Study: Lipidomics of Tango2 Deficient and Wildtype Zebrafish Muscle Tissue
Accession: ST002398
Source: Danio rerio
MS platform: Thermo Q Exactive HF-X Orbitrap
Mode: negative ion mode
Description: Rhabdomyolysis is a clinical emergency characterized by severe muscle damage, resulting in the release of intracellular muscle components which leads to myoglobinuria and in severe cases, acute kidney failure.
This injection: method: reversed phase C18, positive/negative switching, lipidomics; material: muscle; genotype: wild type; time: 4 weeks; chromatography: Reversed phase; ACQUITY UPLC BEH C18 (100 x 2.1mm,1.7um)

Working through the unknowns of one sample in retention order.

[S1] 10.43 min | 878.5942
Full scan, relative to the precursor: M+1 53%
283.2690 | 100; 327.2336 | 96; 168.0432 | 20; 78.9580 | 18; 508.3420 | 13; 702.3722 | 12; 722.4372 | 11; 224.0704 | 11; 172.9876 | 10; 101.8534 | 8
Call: The ion is C49H85NO10P-. A better scan would help confirm this.

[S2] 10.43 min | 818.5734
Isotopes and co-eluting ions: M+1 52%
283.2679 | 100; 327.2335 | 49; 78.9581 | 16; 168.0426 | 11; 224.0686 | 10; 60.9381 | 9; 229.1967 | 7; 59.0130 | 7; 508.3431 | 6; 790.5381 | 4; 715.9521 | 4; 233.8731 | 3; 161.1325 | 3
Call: Tentative composition C47H81NO8P-. This ion alone may not settle the call. Much of the strong signal is not assigned to this ion.

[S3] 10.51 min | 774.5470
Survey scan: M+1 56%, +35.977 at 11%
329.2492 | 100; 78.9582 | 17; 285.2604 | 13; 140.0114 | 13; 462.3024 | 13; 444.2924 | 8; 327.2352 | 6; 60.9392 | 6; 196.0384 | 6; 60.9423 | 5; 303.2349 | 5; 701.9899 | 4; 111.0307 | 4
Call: A weak lead: PE O-40:7, C45H78NO7P, [M-H]-.
Annotated peaks: 140.0114: C6H4O4-•; 196.0384: C5H11NO5P-; 285.2604: C21H33-; 303.2349: C20H31O2-; 327.2352: C22H31O2-; 329.2492: C22H33O2-; 462.3024: C23H45NO6P-

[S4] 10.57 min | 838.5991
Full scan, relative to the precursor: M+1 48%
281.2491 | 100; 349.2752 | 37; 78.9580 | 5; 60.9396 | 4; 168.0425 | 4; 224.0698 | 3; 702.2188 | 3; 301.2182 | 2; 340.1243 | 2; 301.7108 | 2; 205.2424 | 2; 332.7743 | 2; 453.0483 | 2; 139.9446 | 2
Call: Ion C47H85NO9P-, likely [M+HCOO]- of C46H84NO7P; structure open. Likely class: Glycerophospholipids. A better scan would help confirm this.
Annotated peaks: 281.2491: C18H33O2-; 349.2752: C22H37O3-

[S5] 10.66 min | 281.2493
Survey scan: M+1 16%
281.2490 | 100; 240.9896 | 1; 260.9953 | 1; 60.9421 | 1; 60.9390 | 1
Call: Tentative composition C18H33O2-. Possibly formed in the source.

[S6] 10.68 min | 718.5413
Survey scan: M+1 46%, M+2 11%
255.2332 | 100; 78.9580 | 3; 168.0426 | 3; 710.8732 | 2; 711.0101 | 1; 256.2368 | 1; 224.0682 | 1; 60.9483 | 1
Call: Likely the lipid PE 34:0 (C39H78NO8P, [M-H]-).
Annotated peaks: 255.2332: C16H31O2-

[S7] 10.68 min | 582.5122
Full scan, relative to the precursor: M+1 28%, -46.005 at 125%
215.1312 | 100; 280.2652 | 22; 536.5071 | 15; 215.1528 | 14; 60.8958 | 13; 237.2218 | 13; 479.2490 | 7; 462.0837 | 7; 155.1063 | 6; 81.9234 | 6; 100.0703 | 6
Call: The ion is C35H68NO5-. A better scan would help confirm this.

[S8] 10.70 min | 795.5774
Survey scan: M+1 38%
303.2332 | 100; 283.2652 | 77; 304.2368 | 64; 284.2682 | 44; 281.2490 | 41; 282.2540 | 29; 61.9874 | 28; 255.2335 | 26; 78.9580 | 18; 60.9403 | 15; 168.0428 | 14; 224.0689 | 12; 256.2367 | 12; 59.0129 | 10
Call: Tentative composition C45H81NO8P-. The selected precursor is its M+1 isotope peak.

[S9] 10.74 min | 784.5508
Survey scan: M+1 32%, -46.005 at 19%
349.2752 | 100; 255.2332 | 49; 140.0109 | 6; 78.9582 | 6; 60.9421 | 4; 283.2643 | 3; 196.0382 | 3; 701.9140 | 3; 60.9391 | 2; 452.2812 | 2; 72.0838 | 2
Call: Tentative composition C43H79NO9P-.
Annotated peaks: 255.2332: C16H31O2-; 349.2752: C22H37O3-

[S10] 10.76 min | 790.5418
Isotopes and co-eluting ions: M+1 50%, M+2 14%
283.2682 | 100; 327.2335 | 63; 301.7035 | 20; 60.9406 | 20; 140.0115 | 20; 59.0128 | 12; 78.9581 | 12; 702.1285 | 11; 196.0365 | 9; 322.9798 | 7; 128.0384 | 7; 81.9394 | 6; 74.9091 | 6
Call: The ion is C45H77NO8P-. A better scan would help confirm this. Much of the strong signal is not assigned to this ion.

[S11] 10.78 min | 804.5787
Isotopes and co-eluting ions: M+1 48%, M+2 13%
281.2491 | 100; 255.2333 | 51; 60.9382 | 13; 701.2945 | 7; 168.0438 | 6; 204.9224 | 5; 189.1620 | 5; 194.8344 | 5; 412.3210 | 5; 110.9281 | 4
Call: Likely the lipid PC 34:1 (C42H82NO8P, [M+HCOO]-).
Annotated peaks: 168.0438: C4H11NO4P-; 255.2333: C16H31O2-; 281.2491: C18H33O2-; 412.3210: C20H47NO5P-

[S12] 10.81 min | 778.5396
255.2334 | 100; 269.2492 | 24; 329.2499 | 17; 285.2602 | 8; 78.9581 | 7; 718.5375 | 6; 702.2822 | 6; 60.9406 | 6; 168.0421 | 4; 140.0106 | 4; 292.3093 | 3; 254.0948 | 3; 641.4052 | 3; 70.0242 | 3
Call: Ion C44H77NO8P-, likely [M-H]- of C44H78NO8P; structure open. The spectrum may be mixed.
Possible structures for C44H78NO8P [M-H]- (probability): 11% PE-NMe(16:0/22:5(4Z,7Z,10Z,13Z,16Z)), CCCCCC=CCC=CCC=CCC=CCC=CCCC(=O)OC(COC(=O)CCCCCCCCCCCCCCC)COP(=O)(O)OCCNC; 7% PE-NMe(22:5(4Z,7Z,10Z,13Z,16Z)/16:0), CCCCCC=CCC=CCC=CCC=CCC=CCCC(=O)OCC(COP(=O)(O)OCCNC)OC(=O)CCCCCCCCCCCCCCC; 82% other
Annotated peaks: 255.2334: C16H31O2-; 269.2492: C17H33O2-; 285.2602: C21H33-; 329.2499: C22H33O2-

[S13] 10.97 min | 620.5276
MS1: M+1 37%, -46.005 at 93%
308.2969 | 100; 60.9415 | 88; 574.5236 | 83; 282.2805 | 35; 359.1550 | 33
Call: Tentative composition C38H70NO5-. Likely class: Sphingolipids.
Annotated peaks: 282.2805: C18H36NO-; 308.2969: C20H38NO-; 574.5236: C37H68NO3- (CH2O2 lost)

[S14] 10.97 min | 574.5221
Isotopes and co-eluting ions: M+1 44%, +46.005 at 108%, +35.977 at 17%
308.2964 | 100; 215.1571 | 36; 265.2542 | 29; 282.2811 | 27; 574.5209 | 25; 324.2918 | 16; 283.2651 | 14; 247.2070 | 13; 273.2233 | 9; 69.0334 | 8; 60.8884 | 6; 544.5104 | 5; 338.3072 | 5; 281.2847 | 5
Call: A weak lead: Cer 37:3;O2, C37H69NO3, [M-H]-.
Annotated peaks: 247.2070: C17H27O-; 265.2542: C18H33O-; 273.2233: C19H29O-; 282.2811: C18H36NO-; 283.2651: C18H35O2-; 308.2964: C20H38NO-; 324.2918: C20H38NO2-; 338.3072: C21H40NO2-; 544.5104: C36H66NO2- (CH2O lost); 574.5209: C37H68NO3- (precursor)

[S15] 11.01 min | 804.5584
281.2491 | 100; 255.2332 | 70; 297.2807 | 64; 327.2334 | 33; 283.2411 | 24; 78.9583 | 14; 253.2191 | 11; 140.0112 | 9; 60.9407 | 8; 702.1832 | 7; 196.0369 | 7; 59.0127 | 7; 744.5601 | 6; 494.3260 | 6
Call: Tentative composition C46H79NO8P-. The spectrum may be mixed.
Annotated peaks: 253.2191: C16H29O2-; 255.2332: C16H31O2-; 281.2491: C18H33O2-; 297.2807: C19H37O2-; 327.2334: C22H31O2-; 494.3260: C24H49NO7P-

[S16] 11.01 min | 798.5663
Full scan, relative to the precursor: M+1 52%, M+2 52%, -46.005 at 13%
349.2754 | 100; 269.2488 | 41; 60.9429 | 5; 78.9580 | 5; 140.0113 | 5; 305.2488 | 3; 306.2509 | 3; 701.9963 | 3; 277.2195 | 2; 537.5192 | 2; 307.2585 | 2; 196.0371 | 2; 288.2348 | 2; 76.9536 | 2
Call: Tentative composition C44H81NO9P-.
Annotated peaks: 269.2488: C17H33O2-; 349.2754: C22H37O3-

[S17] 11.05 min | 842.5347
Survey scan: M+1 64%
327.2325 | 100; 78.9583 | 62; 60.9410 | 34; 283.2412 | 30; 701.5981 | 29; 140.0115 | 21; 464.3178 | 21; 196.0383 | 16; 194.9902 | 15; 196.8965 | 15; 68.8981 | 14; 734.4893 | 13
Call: A weak lead: PE O-40:7, C45H78NO7P, [M-H+HCOONa]-. This ion alone may not settle the call.
Annotated peaks: 734.4893: C40H72NaO8P-•

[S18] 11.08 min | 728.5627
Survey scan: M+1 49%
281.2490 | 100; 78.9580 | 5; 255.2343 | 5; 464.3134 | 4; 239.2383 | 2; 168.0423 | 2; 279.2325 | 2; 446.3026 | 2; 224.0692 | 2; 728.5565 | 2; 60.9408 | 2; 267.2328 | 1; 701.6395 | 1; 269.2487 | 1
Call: Tentative composition C41H79NO7P-.
Annotated peaks: 255.2343: C16H31O2-; 281.2490: C18H33O2-; 728.5565: C41H79NO7P- (precursor)

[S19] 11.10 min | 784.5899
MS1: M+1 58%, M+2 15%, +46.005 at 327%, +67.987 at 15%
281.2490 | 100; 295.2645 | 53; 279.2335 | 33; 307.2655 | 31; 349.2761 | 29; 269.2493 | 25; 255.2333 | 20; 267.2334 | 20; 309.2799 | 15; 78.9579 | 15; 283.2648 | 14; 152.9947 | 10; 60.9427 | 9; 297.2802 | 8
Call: Ion C44H83NO8P-, likely [M-H]- of C44H84NO8P; structure open. Likely class: Glycerophospholipids.
Annotated peaks: 255.2333: C16H31O2-; 267.2334: C17H31O2-; 269.2493: C17H33O2-; 279.2335: C18H31O2-; 281.2490: C18H33O2-; 283.2648: C18H35O2-; 295.2645: C19H35O2-; 297.2802: C19H37O2-; 307.2655: C20H35O2-; 349.2761: C22H37O3-

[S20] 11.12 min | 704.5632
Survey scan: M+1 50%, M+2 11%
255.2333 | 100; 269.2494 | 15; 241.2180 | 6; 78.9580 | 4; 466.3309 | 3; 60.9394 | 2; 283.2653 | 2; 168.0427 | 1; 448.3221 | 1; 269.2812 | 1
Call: Ion C39H79NO7P-, likely [M-H]- of C39H80NO7P; structure open.
Annotated peaks: 241.2180: C15H29O2-; 255.2333: C16H31O2-; 269.2494: C17H33O2-

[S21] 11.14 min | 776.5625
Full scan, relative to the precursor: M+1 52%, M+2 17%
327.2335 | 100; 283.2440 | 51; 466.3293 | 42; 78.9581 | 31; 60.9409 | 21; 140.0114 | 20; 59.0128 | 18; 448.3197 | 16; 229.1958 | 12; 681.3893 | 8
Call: Ion C45H79NO7P-, likely [M-H]- of C45H80NO7P; structure open. Likely class: Glycerophospholipids. A better scan would help confirm this.
Annotated peaks: 140.0114: C6H4O4-•; 283.2440: C21H31-; 327.2335: C22H31O2-

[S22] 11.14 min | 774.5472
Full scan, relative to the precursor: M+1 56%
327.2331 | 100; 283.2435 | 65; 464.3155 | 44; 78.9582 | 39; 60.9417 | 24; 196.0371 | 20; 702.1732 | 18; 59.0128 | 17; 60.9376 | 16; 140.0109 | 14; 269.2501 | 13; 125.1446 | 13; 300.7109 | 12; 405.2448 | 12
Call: Likely the lipid PE O-40:7 (C45H78NO7P, [M-H]-). A better scan would help confirm this.
Annotated peaks: 269.2501: C17H33O2-; 283.2435: C21H31-; 327.2331: C15H36O5P-; 405.2448: C27H33O3-; 464.3155: C23H47NO6P-

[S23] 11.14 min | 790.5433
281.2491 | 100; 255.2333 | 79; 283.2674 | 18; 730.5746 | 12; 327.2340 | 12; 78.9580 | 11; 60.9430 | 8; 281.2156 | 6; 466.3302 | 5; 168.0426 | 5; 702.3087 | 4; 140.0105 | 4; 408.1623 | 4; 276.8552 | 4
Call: Likely the lipid PE 40:6 (C45H78NO8P, [M-H]-). The spectrum may be mixed.
Annotated peaks: 255.2333: C16H31O2-; 281.2491: C18H33O2-; 327.2340: C22H31O2-

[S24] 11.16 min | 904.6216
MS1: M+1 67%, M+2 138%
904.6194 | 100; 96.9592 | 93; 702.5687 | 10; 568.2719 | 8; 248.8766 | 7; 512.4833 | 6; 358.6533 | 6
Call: Tentative composition C48H90NO12S-.

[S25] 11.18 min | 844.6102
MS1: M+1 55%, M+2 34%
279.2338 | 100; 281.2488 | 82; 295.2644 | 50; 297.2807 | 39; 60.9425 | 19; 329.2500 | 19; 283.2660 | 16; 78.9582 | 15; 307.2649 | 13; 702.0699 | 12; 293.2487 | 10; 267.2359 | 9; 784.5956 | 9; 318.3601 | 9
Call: Tentative composition C46H87NO10P-.
Annotated peaks: 279.2338: C18H31O2-; 281.2488: C18H33O2-; 283.2660: C18H35O2-; 295.2644: C19H35O2-; 297.2807: C19H37O2-; 307.2649: C20H35O2-; 329.2500: C22H33O2-

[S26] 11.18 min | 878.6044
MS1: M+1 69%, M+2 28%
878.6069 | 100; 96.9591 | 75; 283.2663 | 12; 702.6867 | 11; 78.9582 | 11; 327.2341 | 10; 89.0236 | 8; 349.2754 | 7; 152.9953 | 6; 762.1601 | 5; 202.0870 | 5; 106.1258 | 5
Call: Tentative composition C46H88NO12S-.

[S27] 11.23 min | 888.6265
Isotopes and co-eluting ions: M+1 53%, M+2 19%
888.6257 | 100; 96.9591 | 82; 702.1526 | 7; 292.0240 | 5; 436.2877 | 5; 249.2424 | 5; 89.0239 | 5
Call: Tentative composition C48H90NO11S-.

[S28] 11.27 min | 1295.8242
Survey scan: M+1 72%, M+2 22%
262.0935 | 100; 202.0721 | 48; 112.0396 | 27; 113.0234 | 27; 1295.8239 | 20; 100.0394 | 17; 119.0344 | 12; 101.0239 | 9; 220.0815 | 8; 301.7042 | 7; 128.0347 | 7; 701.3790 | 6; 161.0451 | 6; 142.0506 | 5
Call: Tentative composition C65H119N2O23-. This ion alone may not settle the call.
Annotated peaks: 101.0239: C4H5O3-; 202.0721: C8H12NO5-; 262.0935: C10H16NO7-; 1295.8239: C65H119N2O23- (precursor)

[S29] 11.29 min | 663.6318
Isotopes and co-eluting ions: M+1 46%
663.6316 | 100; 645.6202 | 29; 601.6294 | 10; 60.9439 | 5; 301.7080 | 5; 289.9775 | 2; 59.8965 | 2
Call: Ion C43H83O4-, likely [M-H]- of C43H84O4; structure open. Likely class: Fatty Acyls.
Possible structures for C43H84O4 [M-H]- (probability): 12% tritetracontanedioic acid, O=C(O)CCCCCCCCCCCCCCCCCCCCCCCCCCCCCCCCCCCCCCCCCC(=O)O; 9% 2,2-bis(15-methylhexadecyl)nonanedioic acid, CC(C)CCCCCCCCCCCCCCC(CCCCCCCCCCCCCCC(C)C)(CCCCCCC(=O)O)C(=O)O; 5% 2,2-bis(16-methylheptadecyl)heptanedioic acid, CC(C)CCCCCCCCCCCCCCCC(CCCCCCCCCCCCCCCC(C)C)(CCCCC(=O)O)C(=O)O; 74% other
Annotated peaks: 645.6202: C43H81O3- (H2O lost); 663.6316: C43H83O4- (precursor)
